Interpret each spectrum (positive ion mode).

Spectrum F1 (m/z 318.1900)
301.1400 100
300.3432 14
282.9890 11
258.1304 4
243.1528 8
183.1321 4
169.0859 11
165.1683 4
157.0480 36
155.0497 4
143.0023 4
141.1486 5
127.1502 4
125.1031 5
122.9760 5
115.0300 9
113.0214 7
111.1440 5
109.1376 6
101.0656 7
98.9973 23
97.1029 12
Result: Composition C15H28NO6+; not identified further. This scan alone may not settle the call. Much of the strong signal is not assigned to this ion. Observed at 7.1 min.

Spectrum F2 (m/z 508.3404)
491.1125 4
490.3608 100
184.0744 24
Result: Best ion formula, uncertain: C25H51NO7P+. Much of the strong signal is not assigned to this ion. Observed at 7.2 min.

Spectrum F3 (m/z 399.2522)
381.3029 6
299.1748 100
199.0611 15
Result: Best ion formula, uncertain: C18H40O7P+. This scan alone may not settle the call. Observed at 7.2 min.

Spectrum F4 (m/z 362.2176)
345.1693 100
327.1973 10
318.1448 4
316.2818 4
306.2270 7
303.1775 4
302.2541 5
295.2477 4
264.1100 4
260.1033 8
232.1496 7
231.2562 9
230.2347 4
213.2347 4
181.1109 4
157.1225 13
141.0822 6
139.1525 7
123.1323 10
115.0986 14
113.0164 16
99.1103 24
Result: Composition C17H32NO7+; not identified further. This scan alone may not settle the call. Observed at 7.3 min.

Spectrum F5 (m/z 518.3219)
518.3226 21 C24H50NNaO7P+ (precursor)
459.2492 97 C21H41NaO7P+ loss of C3H9N
335.2562 3
313.2745 69 C19H37O3+
146.9821 100 C2H5NaO4P+
104.1071 2
Result: Tentatively the lipid LPC 16:0 (C24H50NO7P, [M+Na]+). Observed at 7.3 min.

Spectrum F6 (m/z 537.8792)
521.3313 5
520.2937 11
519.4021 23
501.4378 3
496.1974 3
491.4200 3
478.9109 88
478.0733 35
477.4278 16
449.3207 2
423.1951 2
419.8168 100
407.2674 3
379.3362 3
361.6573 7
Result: Reads as inorganic or metal-containing ion. This scan alone may not settle the call. Observed at 7.3 min.

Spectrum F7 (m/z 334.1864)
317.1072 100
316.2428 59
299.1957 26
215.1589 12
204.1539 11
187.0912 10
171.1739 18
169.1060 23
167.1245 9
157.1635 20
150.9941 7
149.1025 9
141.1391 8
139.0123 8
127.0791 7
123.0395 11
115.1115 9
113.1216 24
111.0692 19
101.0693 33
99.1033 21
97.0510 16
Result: Best ion formula, uncertain: C15H28NO7+. This scan alone may not settle the call. Observed at 7.4 min.

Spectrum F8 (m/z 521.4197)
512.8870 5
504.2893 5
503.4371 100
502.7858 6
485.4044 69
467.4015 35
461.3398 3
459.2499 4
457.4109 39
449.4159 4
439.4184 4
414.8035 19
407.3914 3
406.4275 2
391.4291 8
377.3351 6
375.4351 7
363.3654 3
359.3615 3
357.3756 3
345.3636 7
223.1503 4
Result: Best ion formula, uncertain: C32H57O5+. This scan alone may not settle the call. Observed at 7.5 min.

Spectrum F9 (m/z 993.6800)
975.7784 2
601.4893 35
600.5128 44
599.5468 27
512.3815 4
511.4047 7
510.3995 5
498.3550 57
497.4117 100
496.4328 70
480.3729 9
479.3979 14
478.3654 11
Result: Best ion formula, uncertain: C48H101N2O14P2+. What was isolated is the M+2 isotope of that ion. Observed at 7.6 min.

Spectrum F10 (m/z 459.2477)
459.2491 100 C21H41NaO7P+ (precursor)
415.2231 4
335.2547 1
313.2744 30 C19H37O3+
176.9931 1
146.9820 37 C2H5NaO4P+
Result: [M+Na]+ of C21H41O7P; a weak lead is C=COP(=O)(O)OCC(O)COC(=O)CCCCCCCCCCCCCCC or something close to it. Likely class: Glycerophospholipids. Observed at 7.6 min.
Chance of each structure for C21H41O7P [M+Na]+: C=COP(=O)(O)OCC(O)COC(=O)CCCCCCCCCCCCCCC 25%; CCCCCCCCCCCCCCCC(=O)OCC(O)COP1(=O)OCCO1 (in silico) 10%; something else 65%

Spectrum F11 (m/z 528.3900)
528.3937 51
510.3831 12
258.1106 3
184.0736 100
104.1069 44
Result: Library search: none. No formula scored well. By mass alone: 104.1069 C5H14NO+. Commonly read as 104.1069 (choline), though other structures fit. Observed at 7.8 min.

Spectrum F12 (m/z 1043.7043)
523.3589 21
522.3563 100
505.3490 4
504.3457 19
339.2896 3
258.1107 3
185.0773 3
184.0736 100 C5H15NO4P+
125.0000 3
104.1070 56 C5H14NO+
Result: Composition C52H105N2O14P2+; not identified further. Likely class: Glycerophospholipids. Observed at 7.8 min.

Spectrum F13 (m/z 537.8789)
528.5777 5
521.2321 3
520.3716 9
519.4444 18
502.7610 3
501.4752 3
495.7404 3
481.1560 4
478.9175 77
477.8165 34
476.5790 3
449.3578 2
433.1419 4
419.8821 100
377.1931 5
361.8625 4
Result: Reads as inorganic or metal-containing ion. This scan alone may not settle the call. Observed at 7.9 min.

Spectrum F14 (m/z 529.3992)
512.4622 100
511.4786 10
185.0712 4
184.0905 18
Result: Best ion formula, uncertain: C32H53N2O4+. This scan alone may not settle the call. Much of the strong signal is not assigned to this ion. Observed at 7.9 min.

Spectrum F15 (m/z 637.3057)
637.3080 14 C33H51O8P2+ (precursor)
583.2488 2
582.2484 32
581.2445 100 C29H43O8P2+ loss of C4H8
526.1855 12
525.1823 46 C25H35O8P2+
469.1197 6 C21H27O8P2+
394.0912 4
393.0880 23 C15H23O8P2+
337.0250 11
239.0479 2
147.1175 2
Result: Best ion formula, uncertain: C33H51O8P2+. Observed at 7.9 min.
Chance of each structure for C33H50O8P2 [M+H]+: CC(C)(C)c1ccc(OP2(=O)OCC3(CO2)COP(=O)(Oc2ccc(C(C)(C)C)cc2C(C)(C)C)OC3)c(C(C)(C)C)c1 47%; something else 53%

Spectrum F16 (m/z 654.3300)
654.3310 7 C33H54NO8P2+ (precursor)
637.3066 50 C33H51O8P2+ loss of NH3
581.2436 100 C29H43O8P2+ loss of C4H11N
528.1099 4
525.1694 19
508.2384 4 C26H40NO5P2+
473.2266 5 C30H34O3P+
470.1012 6
306.0143 4
303.8409 6
218.9213 4
209.0882 4
184.0736 12 C5H15NO4P+
139.0141 4
128.0708 5
115.8799 5
94.8862 4
Result: Best ion formula, uncertain: C33H54NO8P2+. Observed at 7.9 min.
Chance of each structure for C33H50O8P2 [M+NH4]+: CC(C)(C)c1ccc(OP2(=O)OCC3(CO2)COP(=O)(Oc2ccc(C(C)(C)C)cc2C(C)(C)C)OC3)c(C(C)(C)C)c1 32%; something else 68%

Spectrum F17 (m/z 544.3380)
527.3249 3
526.4748 2
486.0530 3
485.3033 100 C26H46O6P+ loss of H6NNaO
Result: Likely formula C26H52NO7P ([M+Na]+, ion C26H52NNaO7P+). Likely class: Glycerophospholipids. This scan alone may not settle the call. Observed at 7.9 min.

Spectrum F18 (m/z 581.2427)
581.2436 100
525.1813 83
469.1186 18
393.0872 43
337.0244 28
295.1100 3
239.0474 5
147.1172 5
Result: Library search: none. Formula candidates: C29H43O8P2+ (100% of fragment height). Precursor loses C4H8 to 525.1813. By mass alone: 147.1172 C11H15+. Observed at 8.0 min.

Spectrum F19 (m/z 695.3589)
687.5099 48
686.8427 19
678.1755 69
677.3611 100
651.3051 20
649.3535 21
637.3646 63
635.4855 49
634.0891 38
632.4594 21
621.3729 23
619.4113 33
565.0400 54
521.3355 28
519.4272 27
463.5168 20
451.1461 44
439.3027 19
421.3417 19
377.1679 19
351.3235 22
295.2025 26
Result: Best ion formula, uncertain: C35H57N2O8P2+. Another ion of the same compound would help confirm this. Observed at 8.1 min.

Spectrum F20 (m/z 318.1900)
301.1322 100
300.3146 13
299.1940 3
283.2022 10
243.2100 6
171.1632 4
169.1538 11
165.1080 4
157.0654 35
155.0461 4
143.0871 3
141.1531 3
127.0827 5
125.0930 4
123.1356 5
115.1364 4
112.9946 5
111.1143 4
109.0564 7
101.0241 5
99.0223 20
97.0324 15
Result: Composition C15H28NO6+; not identified further. This scan alone may not settle the call. Much of the strong signal is not assigned to this ion. Observed at 8.2 min.

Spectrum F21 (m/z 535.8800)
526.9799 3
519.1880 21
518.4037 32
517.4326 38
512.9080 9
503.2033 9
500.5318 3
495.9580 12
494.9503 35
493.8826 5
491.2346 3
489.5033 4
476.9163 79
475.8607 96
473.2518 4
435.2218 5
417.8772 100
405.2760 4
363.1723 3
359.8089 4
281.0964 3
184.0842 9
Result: Reads as inorganic or metal-containing ion. This scan alone may not settle the call. Observed at 8.2 min.

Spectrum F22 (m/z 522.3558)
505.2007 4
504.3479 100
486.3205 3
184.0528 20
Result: Composition C26H53NO7P+; not identified further. This scan alone may not settle the call. Observed at 8.2 min.

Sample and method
Acquired on: LTQ Velos ETD
Sample: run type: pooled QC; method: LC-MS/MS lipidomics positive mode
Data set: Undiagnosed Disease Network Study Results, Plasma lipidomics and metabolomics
